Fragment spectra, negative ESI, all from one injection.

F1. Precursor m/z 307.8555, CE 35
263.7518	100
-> Reads as inorganic or metal-containing ion. Confidence 0.65. Observed at 307 s.

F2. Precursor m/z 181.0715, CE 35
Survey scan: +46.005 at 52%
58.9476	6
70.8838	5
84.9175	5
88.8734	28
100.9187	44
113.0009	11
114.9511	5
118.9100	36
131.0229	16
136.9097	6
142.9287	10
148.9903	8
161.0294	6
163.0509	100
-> Ion formula probably C6H13O6-. Much of the strong signal is not assigned to this ion. Observed at 309 s.

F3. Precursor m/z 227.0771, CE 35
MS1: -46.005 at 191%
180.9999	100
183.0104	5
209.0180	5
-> Ion formula C7H15O8-; adduct and structure open. This scan alone may not settle the call. Much of the strong signal is not assigned to this ion. Observed at 309 s.

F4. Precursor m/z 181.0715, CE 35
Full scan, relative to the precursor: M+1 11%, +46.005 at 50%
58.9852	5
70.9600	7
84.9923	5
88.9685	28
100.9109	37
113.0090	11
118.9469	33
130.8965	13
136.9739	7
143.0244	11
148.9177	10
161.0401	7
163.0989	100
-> Ion formula probably C6H13O6-. This scan alone may not settle the call. Much of the strong signal is not assigned to this ion. Observed at 312 s.

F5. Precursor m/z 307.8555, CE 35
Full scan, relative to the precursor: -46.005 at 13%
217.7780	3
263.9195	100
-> Reads as inorganic or metal-containing ion. Confidence 0.65. Observed at 312 s.

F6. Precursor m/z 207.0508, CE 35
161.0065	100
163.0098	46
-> Ion formula probably C7H11O7-. This scan alone may not settle the call. Much of the strong signal is not assigned to this ion. The spectrum may be mixed. Observed at 316 s.

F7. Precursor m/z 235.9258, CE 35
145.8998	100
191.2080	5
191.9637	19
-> Reads as inorganic or metal-containing ion. Confidence 0.65. Observed at 316 s.

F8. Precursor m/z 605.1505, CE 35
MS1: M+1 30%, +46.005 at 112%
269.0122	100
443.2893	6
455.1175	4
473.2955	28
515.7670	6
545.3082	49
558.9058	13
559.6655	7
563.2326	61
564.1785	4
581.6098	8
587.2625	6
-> Ion formula probably C28H29O15-. Much of the strong signal is not assigned to this ion. Observed at 316 s.

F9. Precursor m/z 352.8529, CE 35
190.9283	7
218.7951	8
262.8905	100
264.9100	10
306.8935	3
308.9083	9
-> Reads as inorganic or metal-containing ion. Confidence 0.65. Observed at 318 s.

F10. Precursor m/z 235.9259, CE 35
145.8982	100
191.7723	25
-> Reads as inorganic or metal-containing ion. Confidence 0.65. Observed at 318 s.

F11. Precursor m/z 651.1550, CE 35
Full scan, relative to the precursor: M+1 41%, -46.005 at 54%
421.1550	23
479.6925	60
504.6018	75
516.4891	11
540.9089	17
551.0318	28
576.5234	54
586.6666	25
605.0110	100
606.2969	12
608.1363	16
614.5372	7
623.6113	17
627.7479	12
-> Ion formula probably C29H31O17-. Another ion of the same compound would help confirm this. Much of the strong signal is not assigned to this ion. Observed at 319 s.

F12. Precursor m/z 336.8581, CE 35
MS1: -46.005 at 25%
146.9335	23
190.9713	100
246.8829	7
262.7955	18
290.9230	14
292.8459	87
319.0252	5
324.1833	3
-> Reads as inorganic or metal-containing ion. Confidence 0.65. Observed at 319 s.

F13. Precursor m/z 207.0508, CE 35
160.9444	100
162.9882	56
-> Ion formula probably C7H11O7-. Much of the strong signal is not assigned to this ion. The spectrum may be mixed. Observed at 321 s.

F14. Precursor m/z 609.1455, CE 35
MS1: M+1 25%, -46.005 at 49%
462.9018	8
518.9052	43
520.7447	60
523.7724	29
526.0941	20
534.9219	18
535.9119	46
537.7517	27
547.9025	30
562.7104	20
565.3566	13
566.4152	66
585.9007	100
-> Ion formula C27H29O16-; adduct and structure open. Much of the strong signal is not assigned to this ion. Observed at 322 s.

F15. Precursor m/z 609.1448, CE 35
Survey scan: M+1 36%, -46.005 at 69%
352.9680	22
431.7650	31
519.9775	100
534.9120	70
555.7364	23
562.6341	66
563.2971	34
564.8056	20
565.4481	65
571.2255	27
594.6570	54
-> Ion formula probably C27H29O16-. Much of the strong signal is not assigned to this ion. Observed at 324 s.

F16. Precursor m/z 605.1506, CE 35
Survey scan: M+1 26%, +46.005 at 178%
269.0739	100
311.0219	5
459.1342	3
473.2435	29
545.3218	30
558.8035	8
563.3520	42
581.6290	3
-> Ion formula probably C28H29O15-. This scan alone may not settle the call. Much of the strong signal is not assigned to this ion. Observed at 328 s.

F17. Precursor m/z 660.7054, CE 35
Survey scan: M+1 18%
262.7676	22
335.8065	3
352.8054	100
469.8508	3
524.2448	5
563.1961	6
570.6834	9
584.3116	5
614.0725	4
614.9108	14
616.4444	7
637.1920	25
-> Reads as inorganic or metal-containing ion. Confidence 0.65. Observed at 328 s.

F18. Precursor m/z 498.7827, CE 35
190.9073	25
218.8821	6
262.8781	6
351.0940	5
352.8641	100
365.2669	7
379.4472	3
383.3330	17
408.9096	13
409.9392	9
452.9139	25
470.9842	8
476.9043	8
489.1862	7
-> Reads as inorganic or metal-containing ion. Confidence 0.65. Observed at 331 s.

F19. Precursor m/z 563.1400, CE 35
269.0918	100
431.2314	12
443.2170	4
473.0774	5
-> Ion formula probably C26H27O14-. Another ion of the same compound would help confirm this. Much of the strong signal is not assigned to this ion. The spectrum may be mixed. Observed at 331 s.

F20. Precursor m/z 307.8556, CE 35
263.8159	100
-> Ion formula probably C7H4Br2NO3-. This scan alone may not settle the call. Much of the strong signal is not assigned to this ion. Observed at 333 s.

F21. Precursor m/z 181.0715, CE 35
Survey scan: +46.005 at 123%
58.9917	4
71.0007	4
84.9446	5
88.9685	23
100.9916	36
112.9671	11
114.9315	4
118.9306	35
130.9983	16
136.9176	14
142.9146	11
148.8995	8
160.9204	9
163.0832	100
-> Ion formula C6H13O6-; adduct and structure open. This scan alone may not settle the call. Much of the strong signal is not assigned to this ion. Observed at 334 s.

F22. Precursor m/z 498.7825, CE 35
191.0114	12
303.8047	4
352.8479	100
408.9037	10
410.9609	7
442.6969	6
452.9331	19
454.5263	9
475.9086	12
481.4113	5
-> Reads as inorganic or metal-containing ion. Confidence 0.65. Observed at 335 s.

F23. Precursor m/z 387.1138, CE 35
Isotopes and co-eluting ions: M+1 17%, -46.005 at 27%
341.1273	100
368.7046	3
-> Ion formula probably C13H23O13-. This scan alone may not settle the call. Much of the strong signal is not assigned to this ion. Observed at 338 s.

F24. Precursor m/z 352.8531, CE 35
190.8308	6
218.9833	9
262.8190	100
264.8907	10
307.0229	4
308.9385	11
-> Reads as inorganic or metal-containing ion. This scan alone may not settle the call. Confidence 0.78. Observed at 340 s.

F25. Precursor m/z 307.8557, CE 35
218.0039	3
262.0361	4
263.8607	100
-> Ion formula probably C7H4Br2NO3-. This scan alone may not settle the call. Much of the strong signal is not assigned to this ion. Observed at 340 s.

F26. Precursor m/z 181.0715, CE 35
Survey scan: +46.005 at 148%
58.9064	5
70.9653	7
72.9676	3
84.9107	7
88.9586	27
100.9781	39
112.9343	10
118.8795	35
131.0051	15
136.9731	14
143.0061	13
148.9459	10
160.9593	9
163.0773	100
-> Ion formula probably C6H13O6-. Another ion of the same compound would help confirm this. Much of the strong signal is not assigned to this ion. Observed at 341 s.

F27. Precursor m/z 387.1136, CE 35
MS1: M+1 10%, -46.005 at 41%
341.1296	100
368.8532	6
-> Ion formula probably C13H23O13-. This scan alone may not settle the call. Much of the strong signal is not assigned to this ion. Observed at 341 s.

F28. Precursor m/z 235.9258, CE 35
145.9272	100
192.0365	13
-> Reads as inorganic or metal-containing ion. This scan alone may not settle the call. Confidence 0.78. Observed at 343 s.

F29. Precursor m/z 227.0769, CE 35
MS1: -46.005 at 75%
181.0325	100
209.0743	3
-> Ion formula C7H15O8-; adduct and structure open. This scan alone may not settle the call. Much of the strong signal is not assigned to this ion. Observed at 344 s.

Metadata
Listed for the study as a whole: Petroselinum crispum, blank sample
MS platform: LTQ-FT (Thermo Fisher Scientific)
This injection: tissue: root; organism: Petroselinum crispum; treatment: cultivation shelf grown; cultivar: Paramount
Project: LC-MS analysis of parsley
Accession: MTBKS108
